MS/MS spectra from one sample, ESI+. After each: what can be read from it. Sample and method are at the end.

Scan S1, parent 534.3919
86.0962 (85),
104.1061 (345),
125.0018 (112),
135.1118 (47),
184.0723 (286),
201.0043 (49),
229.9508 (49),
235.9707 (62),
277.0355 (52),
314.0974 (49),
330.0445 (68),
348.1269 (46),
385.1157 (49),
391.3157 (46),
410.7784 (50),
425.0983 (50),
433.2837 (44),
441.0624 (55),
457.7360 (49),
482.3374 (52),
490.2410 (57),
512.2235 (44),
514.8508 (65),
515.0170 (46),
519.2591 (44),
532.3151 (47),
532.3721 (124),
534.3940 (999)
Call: Best ion formula, uncertain: C28H57NO6P+. RT = 8.0 min

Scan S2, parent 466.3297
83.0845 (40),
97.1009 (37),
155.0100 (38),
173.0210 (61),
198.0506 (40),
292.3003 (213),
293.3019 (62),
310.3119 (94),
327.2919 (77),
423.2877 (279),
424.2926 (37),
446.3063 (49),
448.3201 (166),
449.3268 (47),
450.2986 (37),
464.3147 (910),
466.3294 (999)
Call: Ion formula C23H49NO6P+; adduct and structure open. RT = 7.6 min

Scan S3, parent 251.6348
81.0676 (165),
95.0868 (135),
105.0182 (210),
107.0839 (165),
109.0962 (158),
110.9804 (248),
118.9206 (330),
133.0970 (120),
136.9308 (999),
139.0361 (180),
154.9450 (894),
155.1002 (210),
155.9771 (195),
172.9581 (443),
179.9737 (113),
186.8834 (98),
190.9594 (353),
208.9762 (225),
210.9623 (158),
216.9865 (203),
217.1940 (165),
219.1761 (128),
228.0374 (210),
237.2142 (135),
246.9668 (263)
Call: Formula: undetermined. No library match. RT = 7.6 min

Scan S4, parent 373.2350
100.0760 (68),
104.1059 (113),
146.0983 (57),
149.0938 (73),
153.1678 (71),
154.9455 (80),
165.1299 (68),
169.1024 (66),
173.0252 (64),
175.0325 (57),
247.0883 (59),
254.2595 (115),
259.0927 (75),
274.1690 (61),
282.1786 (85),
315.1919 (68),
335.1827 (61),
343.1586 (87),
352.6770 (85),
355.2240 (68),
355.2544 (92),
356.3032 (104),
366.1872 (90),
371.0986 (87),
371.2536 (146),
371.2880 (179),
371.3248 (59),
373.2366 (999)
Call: Ion formula C21H34NaO4+; adduct and structure open. Another ion of the same compound would help confirm this. RT = 7.8 min

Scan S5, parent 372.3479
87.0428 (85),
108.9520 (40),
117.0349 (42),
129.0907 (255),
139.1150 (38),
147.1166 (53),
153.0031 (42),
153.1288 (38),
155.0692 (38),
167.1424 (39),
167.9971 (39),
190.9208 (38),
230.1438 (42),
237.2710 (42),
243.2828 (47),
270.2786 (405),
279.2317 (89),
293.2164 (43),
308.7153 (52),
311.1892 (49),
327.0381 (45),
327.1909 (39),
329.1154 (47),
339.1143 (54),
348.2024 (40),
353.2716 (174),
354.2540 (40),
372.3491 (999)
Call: Best ion formula, uncertain: C22H46NO3+. RT = 7.3 min

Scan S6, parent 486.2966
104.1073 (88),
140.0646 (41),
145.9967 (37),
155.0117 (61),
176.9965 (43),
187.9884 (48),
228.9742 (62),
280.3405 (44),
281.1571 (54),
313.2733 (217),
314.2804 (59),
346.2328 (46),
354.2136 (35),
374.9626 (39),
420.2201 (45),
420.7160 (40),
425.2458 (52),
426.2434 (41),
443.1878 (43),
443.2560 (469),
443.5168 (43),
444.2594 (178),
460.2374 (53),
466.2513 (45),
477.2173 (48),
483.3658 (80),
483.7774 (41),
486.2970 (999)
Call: Ion formula C23H46NNaO6P+; adduct and structure open. Another ion of the same compound would help confirm this. RT = 7.7 min

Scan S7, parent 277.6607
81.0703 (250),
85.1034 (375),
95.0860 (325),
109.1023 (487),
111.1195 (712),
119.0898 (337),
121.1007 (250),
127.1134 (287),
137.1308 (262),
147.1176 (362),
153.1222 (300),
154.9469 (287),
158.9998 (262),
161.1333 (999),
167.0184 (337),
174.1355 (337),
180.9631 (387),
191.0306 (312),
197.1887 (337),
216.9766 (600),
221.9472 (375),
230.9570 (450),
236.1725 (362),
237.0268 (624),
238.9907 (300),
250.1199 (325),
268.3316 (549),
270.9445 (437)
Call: Formula: undetermined. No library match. RT = 7.5 min

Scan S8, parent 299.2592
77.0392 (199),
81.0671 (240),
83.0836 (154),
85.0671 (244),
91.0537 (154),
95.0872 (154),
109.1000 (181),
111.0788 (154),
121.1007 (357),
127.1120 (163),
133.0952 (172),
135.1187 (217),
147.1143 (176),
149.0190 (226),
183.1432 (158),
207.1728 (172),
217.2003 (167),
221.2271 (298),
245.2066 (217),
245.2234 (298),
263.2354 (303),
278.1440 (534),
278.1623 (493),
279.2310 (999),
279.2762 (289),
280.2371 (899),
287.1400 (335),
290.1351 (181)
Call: Best ion formula, uncertain: C18H35O3+. Much of the strong signal is not assigned to this ion. RT = 7.5 min

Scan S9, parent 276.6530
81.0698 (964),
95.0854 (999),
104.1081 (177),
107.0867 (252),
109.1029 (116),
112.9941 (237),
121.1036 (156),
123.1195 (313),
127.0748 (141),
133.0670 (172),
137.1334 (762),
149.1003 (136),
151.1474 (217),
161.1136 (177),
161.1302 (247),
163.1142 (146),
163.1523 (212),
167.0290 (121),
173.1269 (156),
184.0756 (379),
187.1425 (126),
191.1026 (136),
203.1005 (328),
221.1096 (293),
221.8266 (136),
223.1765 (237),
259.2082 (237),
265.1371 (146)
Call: Formula: undetermined. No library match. RT = 7.2 min

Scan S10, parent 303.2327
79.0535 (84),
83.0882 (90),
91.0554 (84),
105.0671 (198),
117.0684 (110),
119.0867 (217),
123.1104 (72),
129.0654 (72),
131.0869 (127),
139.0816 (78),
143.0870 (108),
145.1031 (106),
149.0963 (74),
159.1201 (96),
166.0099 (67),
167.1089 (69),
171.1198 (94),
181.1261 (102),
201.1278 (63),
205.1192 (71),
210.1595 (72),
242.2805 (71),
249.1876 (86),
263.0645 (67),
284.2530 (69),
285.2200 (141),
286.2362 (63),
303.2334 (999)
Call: Ion formula C20H31O2+; adduct and structure open. RT = 7.6 min

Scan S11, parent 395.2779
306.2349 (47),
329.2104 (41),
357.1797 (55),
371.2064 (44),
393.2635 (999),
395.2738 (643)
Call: Ranked ion formulas (unconfirmed): C23H39O5+ (43% of fragment height). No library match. RT = 7.2 min

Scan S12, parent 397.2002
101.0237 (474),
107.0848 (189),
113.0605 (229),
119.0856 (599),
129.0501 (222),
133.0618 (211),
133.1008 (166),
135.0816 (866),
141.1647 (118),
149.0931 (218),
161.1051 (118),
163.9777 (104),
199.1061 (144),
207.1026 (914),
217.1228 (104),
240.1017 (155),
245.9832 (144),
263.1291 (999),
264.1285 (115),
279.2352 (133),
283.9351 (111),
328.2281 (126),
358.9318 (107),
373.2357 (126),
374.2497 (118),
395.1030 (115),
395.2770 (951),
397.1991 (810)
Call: Low-mass fragments fit 133.1008 C10H13+, 119.0856 C9H11+, 113.0605 C6H9O2+, 101.0237 C4H5O3+. Formula: undetermined. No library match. RT = 7.9 min

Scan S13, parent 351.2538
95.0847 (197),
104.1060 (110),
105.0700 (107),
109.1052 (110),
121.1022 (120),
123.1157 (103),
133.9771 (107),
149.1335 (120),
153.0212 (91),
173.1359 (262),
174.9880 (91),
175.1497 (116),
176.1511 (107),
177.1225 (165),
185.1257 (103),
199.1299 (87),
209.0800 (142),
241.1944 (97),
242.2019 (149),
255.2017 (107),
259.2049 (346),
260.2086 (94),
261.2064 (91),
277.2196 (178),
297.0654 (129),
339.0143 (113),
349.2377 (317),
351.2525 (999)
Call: Ion formula C21H35O4+; adduct and structure open. RT = 7.7 min

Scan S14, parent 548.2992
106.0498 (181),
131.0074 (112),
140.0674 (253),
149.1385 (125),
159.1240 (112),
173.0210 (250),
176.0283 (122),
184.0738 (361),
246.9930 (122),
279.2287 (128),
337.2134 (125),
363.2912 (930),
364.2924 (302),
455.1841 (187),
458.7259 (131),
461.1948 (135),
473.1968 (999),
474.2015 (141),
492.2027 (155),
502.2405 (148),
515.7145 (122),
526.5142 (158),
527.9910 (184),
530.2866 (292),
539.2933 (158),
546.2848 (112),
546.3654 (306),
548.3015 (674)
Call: Best ion formula, uncertain: C26H47NO9P+. RT = 7.2 min

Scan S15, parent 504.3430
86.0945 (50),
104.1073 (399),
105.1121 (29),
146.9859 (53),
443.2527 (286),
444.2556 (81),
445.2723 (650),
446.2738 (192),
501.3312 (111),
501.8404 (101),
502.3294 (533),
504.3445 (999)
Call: Ion formula C24H52NNaO6P+; adduct and structure open. A better scan would help confirm this. RT = 7.5 min

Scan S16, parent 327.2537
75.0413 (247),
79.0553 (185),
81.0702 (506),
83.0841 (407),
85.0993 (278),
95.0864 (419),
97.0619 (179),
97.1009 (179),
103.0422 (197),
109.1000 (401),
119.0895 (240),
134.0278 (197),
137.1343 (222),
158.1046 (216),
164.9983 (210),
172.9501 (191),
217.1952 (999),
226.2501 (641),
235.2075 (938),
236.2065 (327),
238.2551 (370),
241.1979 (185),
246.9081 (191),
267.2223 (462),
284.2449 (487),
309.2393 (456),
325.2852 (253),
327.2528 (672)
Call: A weak lead: MG 16:2, C19H34O4, [M+H]+. Much of the strong signal is not assigned to this ion. RT = 7.8 min

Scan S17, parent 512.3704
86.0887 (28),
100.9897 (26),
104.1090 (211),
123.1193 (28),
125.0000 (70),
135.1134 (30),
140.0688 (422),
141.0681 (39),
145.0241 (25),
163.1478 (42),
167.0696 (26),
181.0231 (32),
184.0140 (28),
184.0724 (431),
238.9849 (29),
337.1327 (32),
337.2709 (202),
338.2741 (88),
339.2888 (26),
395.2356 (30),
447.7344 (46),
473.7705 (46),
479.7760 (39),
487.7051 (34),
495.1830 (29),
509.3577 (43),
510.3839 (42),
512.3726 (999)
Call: Low-mass fragments fit 163.1478 C12H19+, 135.1134 C5H15N2O2+. Formula: undetermined. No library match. RT = 7.1 min

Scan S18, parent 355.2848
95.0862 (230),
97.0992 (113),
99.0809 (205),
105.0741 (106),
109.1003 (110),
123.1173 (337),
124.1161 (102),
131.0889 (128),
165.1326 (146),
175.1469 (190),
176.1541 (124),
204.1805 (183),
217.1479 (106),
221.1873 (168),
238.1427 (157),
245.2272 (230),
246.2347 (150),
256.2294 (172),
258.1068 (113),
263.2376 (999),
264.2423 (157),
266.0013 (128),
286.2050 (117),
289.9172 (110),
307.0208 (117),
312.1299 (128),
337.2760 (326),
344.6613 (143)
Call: Ion formula C21H39O4+; adduct and structure open. RT = 7.5 min

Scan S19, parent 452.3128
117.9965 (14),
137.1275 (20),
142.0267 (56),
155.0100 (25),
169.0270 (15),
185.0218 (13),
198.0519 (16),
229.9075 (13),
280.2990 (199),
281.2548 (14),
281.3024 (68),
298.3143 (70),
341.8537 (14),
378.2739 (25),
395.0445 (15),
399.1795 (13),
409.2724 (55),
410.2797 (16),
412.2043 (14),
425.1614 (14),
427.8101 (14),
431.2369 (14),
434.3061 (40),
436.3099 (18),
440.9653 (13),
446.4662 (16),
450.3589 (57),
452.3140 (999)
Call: A weak lead: LPE O-17:1, C22H46NO6P, [M+H]+. Confidence 0.56. RT = 7.9 min.
Fragment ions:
  m/z 142.0267 C2H9NO4P+
  m/z 155.0100 C3H8O5P+
  m/z 169.0270 C4H10O5P+
  m/z 185.0218 C4H10O6P+
  m/z 198.0519 C5H13NO5P+
  m/z 280.2990 C19H38N+
  m/z 409.2724 C20H42O6P+ loss of C2H5N
  m/z 452.3140 C22H47NO6P+ (precursor)

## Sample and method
Species: Mus musculus
Acquired on: Bruker impact HD (Q-TOF)
Preparation in this study: Untargeted LC-MS/MS on a Bruker impact HD Q-TOF of extracts from maternal and fetal tissues, serum, urine, feces and cecal content.
Time: embryonic day 17.5
Material: maternal small intestine
Dataset: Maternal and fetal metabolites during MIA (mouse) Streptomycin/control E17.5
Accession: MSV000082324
